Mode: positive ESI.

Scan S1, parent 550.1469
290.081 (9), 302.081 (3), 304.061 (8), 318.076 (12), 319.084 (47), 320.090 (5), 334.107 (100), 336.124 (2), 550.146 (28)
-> Ranked ion formulas (unconfirmed): C30H25NNaO8+ 0.53. The first would be C30H25NO8 as [M+Na]+. Assuming C30H25NNaO8+: assigned ions: 334.107 C20H16NO4+, 320.090 C17H15NNaO4+, 318.076 C19H12NO4+, 304.061 C18H10NO4+, 290.081 C18H12NO3+. Energy setting: 27.5.

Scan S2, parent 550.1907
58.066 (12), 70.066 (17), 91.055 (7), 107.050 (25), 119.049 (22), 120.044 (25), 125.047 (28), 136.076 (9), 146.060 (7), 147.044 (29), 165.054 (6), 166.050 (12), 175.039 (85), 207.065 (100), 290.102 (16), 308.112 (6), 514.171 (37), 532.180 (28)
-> C26H32NO12+; most likely C26H31NO12 as [M+H]+. No structure assigned. Confidence 0.81. Energy setting: 27.5.
Peaks:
- m/z 58.066 C3H8N+
- m/z 70.066 C4H8N+
- m/z 91.055 C7H7+
- m/z 107.050 C7H7O+
- m/z 119.049 C8H7O+
- m/z 120.044 C7H6NO+
- m/z 125.047 C6H7NO2+•
- m/z 136.076 C8H10NO+
- m/z 146.060 C9H8NO+
- m/z 147.044 C9H7O2+
- m/z 165.054 C9H9O3+
- m/z 166.050 C8H8NO3+
- m/z 175.039 C10H7O3+
- m/z 207.065 C11H11O4+
- m/z 290.102 C15H16NO5+
- m/z 308.112 C15H18NO6+
- m/z 514.171 C26H28NO10+ (loss of 2 H2O)
- m/z 532.180 C26H30NO11+ (loss of H2O)

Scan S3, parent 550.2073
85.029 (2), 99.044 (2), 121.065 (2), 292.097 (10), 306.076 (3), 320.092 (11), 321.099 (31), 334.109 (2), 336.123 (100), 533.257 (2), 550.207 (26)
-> Ion formula probably C30H32NO9+. Likely class: Quinolines and derivatives. Confidence 0.73. Energy setting: 27.5.
Peaks:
- m/z 292.097 C18H14NO3+
- m/z 320.092 C19H14NO4+
- m/z 321.099 C19H15NO4+•
- m/z 336.123 C20H18NO4+
- m/z 550.207 precursor

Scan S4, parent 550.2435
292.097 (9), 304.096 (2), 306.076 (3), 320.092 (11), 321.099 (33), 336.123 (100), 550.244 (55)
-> Ranked ion formulas (unconfirmed): C31H36NO8+ 0.77. The first would be C31H35NO8 as [M+H]+. Assuming C31H36NO8+: fragment formulas: 336.123 C20H18NO4+, 320.092 C19H14NO4+, 292.097 C18H14NO3+. Energy setting: 27.5.

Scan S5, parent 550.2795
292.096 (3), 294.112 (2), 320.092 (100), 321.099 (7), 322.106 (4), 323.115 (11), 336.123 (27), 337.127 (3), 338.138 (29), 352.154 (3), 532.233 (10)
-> Ranked ion formulas (unconfirmed): C32H40NO7+ 0.75. The first would be C32H39NO7 as [M+H]+. Assuming C32H40NO7+: fragments: 338.138 C20H20NO4+, 336.123 C20H18NO4+, 320.092 C19H14NO4+. Energy setting: 27.5.

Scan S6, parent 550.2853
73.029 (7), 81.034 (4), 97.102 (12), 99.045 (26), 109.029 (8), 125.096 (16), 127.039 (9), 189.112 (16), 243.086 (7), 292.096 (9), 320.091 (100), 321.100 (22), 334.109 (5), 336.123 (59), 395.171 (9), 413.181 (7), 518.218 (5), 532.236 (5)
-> Low-mass fragments fit 127.039 C6H7O3+, 125.096 C8H13O+, 109.029 C6H5O2+, 99.045 C5H7O2+, 97.102 C7H13+, 73.029 C3H5O2+. Energy setting: 27.5.

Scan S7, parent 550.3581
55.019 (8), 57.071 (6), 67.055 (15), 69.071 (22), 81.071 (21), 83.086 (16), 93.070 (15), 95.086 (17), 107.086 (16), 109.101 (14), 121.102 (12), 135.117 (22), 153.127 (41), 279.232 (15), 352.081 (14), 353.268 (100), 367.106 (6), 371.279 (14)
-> A weak lead: MGMG 18:2;O, C27H48O10, [M+NH4]+. Confidence 0.59. Energy setting: 27.5.
Peaks:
- m/z 55.019 C3H3O+
- m/z 57.071 C4H9+
- m/z 67.055 C5H7+
- m/z 69.071 C5H9+
- m/z 81.071 C6H9+
- m/z 83.086 C6H11+
- m/z 93.070 C7H9+
- m/z 95.086 C7H11+
- m/z 107.086 C8H11+
- m/z 109.101 C8H13+
- m/z 121.102 C9H13+
- m/z 135.117 C10H15+
- m/z 153.127 C10H17O+
- m/z 279.232 C18H31O2+
- m/z 353.268 C21H37O4+ (loss of C6H15NO6)
- m/z 371.279 C21H39O5+ (loss of C6H13NO5)

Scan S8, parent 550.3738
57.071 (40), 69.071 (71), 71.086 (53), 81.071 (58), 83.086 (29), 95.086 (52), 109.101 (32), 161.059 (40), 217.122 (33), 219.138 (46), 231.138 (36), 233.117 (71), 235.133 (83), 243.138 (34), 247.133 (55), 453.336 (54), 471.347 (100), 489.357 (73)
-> Ion formula probably C31H52NO7+. Confidence 0.83. Energy setting: 27.5.
Peaks:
- m/z 57.071 C4H9+
- m/z 69.071 C5H9+
- m/z 71.086 C5H11+
- m/z 81.071 C6H9+
- m/z 83.086 C6H11+
- m/z 95.086 C7H11+
- m/z 109.101 C8H13+
- m/z 161.059 C10H9O2+
- m/z 217.122 C14H17O2+
- m/z 219.138 C14H19O2+
- m/z 231.138 C15H19O2+
- m/z 233.117 C14H17O3+
- m/z 235.133 C14H19O3+
- m/z 243.138 C16H19O2+
- m/z 247.133 C15H19O3+
- m/z 453.336 C30H45O3+ (loss of CH7NO4)
- m/z 471.347 C30H47O4+ (loss of CH5NO3)
- m/z 489.357 C30H49O5+ (loss of CH3NO2)

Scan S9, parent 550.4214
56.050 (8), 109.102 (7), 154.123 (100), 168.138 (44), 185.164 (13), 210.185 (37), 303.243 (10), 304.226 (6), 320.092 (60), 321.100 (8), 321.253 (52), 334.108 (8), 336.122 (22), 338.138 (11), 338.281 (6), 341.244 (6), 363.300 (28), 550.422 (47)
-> Low-mass fragments fit 168.138 C10H18NO+, 154.123 C9H16NO+, 109.102 C8H13+. Energy setting: 27.5.

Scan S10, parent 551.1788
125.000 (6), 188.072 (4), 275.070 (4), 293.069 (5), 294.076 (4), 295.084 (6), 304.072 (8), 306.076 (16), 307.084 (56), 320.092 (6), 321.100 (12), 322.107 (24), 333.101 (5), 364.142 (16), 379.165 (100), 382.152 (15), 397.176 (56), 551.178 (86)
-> Ranked ion formulas (unconfirmed): C30H28N2NaO7+ 0.10. Energy setting: 27.5.

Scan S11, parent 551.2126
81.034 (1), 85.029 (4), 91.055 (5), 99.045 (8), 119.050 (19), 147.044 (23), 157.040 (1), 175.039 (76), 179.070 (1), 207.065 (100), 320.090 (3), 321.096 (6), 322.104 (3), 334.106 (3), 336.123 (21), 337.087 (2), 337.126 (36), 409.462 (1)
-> C27H35O12+; most likely C27H34O12 as [M+H]+. No structure assigned. Likely class: Cinnamic acids and derivatives. Confidence 0.74. Energy setting: 27.5.
Peaks:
- m/z 85.029 C4H5O2+
- m/z 91.055 C7H7+
- m/z 99.045 C5H7O2+
- m/z 119.050 C8H7O+
- m/z 147.044 C9H7O2+
- m/z 175.039 C10H7O3+
- m/z 207.065 C11H11O4+
- m/z 321.096 C16H17O7+

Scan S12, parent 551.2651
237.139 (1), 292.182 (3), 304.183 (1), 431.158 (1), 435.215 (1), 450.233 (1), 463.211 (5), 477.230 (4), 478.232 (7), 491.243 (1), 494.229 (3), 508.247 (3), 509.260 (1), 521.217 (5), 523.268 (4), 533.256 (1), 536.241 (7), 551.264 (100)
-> Ion formula probably C33H35N4O4+. Likely class: Tetrapyrroles and derivatives. Confidence 0.77. Energy setting: 27.5.
Peaks:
- m/z 237.139 C16H17N2+
- m/z 292.182 C19H22N3+
- m/z 304.183 C22H24O+•
- m/z 435.215 C25H29N3O4+•
- m/z 477.230 C30H29N4O2+ (loss of C3H6O2)
- m/z 491.243 C31H31N4O2+ (loss of C2H4O2)
- m/z 521.217 C31H29N4O4+ (loss of C2H6)
- m/z 533.256 C33H33N4O3+ (loss of H2O)
- m/z 536.241 C32H32N4O4+•
- m/z 551.264 precursor

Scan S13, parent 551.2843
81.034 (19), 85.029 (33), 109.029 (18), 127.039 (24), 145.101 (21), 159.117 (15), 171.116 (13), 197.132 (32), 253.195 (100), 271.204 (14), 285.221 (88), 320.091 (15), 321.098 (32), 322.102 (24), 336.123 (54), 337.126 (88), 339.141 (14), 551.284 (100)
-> Ion formula probably C29H43O10+. Confidence 0.60. Energy setting: 27.5.
Peaks:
- m/z 81.034 C5H5O+
- m/z 85.029 C4H5O2+
- m/z 109.029 C6H5O2+
- m/z 127.039 C6H7O3+
- m/z 145.101 C11H13+
- m/z 159.117 C12H15+
- m/z 171.116 C13H15+
- m/z 197.132 C15H17+
- m/z 253.195 C19H25+
- m/z 285.221 C20H29O+
- m/z 321.098 C16H17O7+
- m/z 551.284 precursor

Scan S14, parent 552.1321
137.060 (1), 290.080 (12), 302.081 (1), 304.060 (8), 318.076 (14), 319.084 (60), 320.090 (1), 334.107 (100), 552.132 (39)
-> Ranked ion formulas (unconfirmed): C28H26NO9S+ 0.59. The first would be C28H25NO9S as [M+H]+. Assuming C28H26NO9S+: peaks explained: 334.107 C20H16NO4+, 318.076 C19H12NO4+, 304.060 C18H10NO4+, 290.080 C18H12NO3+. Energy setting: 27.5.

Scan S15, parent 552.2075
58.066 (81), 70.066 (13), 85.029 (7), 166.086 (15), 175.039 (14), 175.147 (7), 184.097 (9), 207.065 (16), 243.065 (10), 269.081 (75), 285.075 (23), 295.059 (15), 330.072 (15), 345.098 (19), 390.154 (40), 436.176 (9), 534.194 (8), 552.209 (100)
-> Losses from the precursor: C6H10O5 to 390.154. Energy setting: 27.5.

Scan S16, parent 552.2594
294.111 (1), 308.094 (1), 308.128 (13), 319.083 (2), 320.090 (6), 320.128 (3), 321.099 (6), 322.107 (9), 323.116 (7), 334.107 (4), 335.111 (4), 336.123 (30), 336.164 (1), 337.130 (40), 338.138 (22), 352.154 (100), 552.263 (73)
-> Ranked ion formulas (unconfirmed): C31H38NO8+ 0.83. Assuming C31H38NO8+: main product ions: 352.154 C21H22NO4+, 338.138 C20H20NO4+, 336.123 C20H18NO4+, 334.107 C20H16NO4+, 322.107 C19H16NO4+, 308.128 C19H18NO3+. Energy setting: 27.5.

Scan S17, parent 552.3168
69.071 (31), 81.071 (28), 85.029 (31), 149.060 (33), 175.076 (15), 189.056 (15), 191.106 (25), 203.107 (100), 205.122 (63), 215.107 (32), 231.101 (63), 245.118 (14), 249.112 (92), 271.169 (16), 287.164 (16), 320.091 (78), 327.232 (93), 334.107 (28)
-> Ion formula probably C29H46NO9+. Confidence 0.63. Energy setting: 27.5.
Peaks:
- m/z 69.071 C5H9+
- m/z 81.071 C6H9+
- m/z 85.029 C4H5O2+
- m/z 149.060 C9H9O2+
- m/z 175.076 C11H11O2+
- m/z 189.056 C11H9O3+
- m/z 203.107 C13H15O2+
- m/z 205.122 C13H17O2+
- m/z 215.107 C14H15O2+
- m/z 231.101 C14H15O3+
- m/z 245.118 C15H17O3+
- m/z 249.112 C14H17O4+
- m/z 271.169 C18H23O2+
- m/z 287.164 C18H23O3+
- m/z 327.232 C22H31O2+

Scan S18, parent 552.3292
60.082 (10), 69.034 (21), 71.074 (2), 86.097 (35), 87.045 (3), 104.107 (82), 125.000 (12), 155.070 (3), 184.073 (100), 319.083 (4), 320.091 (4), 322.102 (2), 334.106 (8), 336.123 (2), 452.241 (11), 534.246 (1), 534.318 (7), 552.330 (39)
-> A weak lead: LPC 18:2;O2, C26H50NO9P, [M+H]+. Confidence 0.89. Energy setting: 27.5.
Peaks:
- m/z 60.082 C3H10N+
- m/z 69.034 C4H5O+
- m/z 86.097 C5H12N+
- m/z 104.107 C5H14NO+
- m/z 125.000 C2H6O4P+
- m/z 184.073 C5H15NO4P+
- m/z 452.241 C20H39NO8P+ (loss of C6H12O)
- m/z 534.318 C26H49NO8P+ (loss of H2O)
- m/z 552.330 precursor

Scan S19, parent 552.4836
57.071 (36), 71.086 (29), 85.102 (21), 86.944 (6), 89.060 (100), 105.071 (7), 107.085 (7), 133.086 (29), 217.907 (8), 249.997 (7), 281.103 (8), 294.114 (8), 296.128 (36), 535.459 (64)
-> [M+NH4]+ of C30H62O7; a weak lead is CCCCCCCCCCCCCCCCCCOCCOCCOCCOCCOCCOCCO or something close to it. Likely class: Organooxygen compounds. Confidence 0.60. Energy setting: 27.5.
Peaks:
- m/z 57.071 C4H9+
- m/z 71.086 C5H11+
- m/z 85.102 C6H13+
- m/z 107.085 C8H11+
- m/z 535.459 C30H63O7+ (loss of NH3)
Structure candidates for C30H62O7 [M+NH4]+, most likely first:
- CCCCCCCCCCCCCCCCCCOCCOCCOCCOCCOCCOCCO, p=0.60
- something else, p=0.40

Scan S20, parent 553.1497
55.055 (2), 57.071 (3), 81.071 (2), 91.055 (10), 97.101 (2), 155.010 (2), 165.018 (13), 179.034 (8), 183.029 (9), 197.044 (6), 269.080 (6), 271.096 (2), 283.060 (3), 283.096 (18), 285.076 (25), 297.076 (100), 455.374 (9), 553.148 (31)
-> Ranked ion formulas (unconfirmed): C32H25O9+ 0.66. Assuming C32H25O9+: assigned ions: 297.076 C17H13O5+, 285.076 C16H13O5+, 283.096 C17H15O4+, 269.080 C16H13O4+, 197.044 C9H9O5+, 183.029 C8H7O5+, 179.034 C9H7O4+, 165.018 C8H5O4+, 91.055 C7H7+. Energy setting: 27.5.

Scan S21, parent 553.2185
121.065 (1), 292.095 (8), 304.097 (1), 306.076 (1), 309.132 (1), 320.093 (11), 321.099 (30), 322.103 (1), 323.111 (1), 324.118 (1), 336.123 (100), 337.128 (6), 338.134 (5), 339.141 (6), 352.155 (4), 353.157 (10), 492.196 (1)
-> Ranked ion formulas (unconfirmed): C30H37N2O4S2+ 0.27. Energy setting: 27.5.

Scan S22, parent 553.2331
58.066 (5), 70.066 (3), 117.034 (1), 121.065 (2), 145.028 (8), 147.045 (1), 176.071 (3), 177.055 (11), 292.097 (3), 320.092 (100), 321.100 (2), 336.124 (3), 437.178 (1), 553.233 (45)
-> Ranked ion formulas (unconfirmed): C33H33N2O6+ 0.33. Energy setting: 27.5.

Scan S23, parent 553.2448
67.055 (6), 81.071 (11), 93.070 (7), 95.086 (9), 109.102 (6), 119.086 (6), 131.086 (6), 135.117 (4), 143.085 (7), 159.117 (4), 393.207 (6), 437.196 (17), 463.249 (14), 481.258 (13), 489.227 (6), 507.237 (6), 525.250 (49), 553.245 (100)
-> Ion formula probably C31H37O9+. Confidence 0.58. Energy setting: 27.5.
Peaks:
- m/z 67.055 C5H7+
- m/z 81.071 C6H9+
- m/z 93.070 C7H9+
- m/z 95.086 C7H11+
- m/z 109.102 C8H13+
- m/z 119.086 C9H11+
- m/z 131.086 C10H11+
- m/z 135.117 C10H15+
- m/z 143.085 C11H11+
- m/z 159.117 C12H15+
- m/z 393.207 C25H29O4+ (loss of C6H8O5)
- m/z 437.196 C26H29O6+ (loss of C5H8O3)
- m/z 463.249 C29H35O5+ (loss of C2H2O4)
- m/z 481.258 C29H37O6+ (loss of C2O3)
- m/z 489.227 C30H33O6+ (loss of CH2O2 + H2O)
- m/z 507.237 C30H35O7+ (loss of CH2O2)
- m/z 525.250 C30H37O8+ (loss of CO)
- m/z 553.245 precursor
Structure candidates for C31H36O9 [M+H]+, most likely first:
- CC=CCCCCCC1C=C2C3(CC(=O)O)CC4=C(C(=O)OC4=O)C4C1CC(C(=O)CCC=CC)OC24OC3=O, p=0.44
- something else, p=0.56

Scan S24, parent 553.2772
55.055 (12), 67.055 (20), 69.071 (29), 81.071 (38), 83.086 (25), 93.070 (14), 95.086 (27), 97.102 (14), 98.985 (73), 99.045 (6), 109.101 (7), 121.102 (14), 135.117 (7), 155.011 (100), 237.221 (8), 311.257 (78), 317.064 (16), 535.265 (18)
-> A weak lead: LPI 16:1, C25H47O12P, [M+H-H2O]+. Confidence 0.65. Energy setting: 27.5.
Peaks:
- m/z 55.055 C4H7+
- m/z 67.055 C5H7+
- m/z 69.071 C5H9+
- m/z 81.071 C6H9+
- m/z 83.086 C6H11+
- m/z 93.070 C7H9+
- m/z 95.086 C7H11+
- m/z 97.102 C7H13+
- m/z 98.985 H4O4P+
- m/z 99.045 C5H7O2+
- m/z 109.101 C8H13+
- m/z 121.102 C9H13+
- m/z 135.117 C10H15+
- m/z 155.011 C3H8O5P+
- m/z 237.221 C16H29O+
- m/z 311.257 C19H35O3+
- m/z 317.064 C9H18O10P+

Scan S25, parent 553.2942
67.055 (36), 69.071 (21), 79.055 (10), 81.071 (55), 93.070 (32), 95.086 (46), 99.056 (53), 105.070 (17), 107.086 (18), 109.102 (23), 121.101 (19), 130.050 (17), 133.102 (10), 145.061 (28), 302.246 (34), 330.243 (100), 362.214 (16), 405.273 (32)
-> Low-mass fragments fit 145.061 C5H9N2O3+, 133.102 C10H13+, 130.050 C5H8NO3+, 121.101 C9H13+, 109.102 C8H13+, 107.086 C8H11+, 105.070 C8H9+, 99.056 C4H7N2O+, 95.086 C7H11+, 93.070 C7H9+, 69.071 C5H9+. Energy setting: 27.5.

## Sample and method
Species named by the depositors: Coptis chinensis
Instrument: Q Exactive
Study: Reference metabolome of Coptis chinensis, several tissues, redundant spectra removed
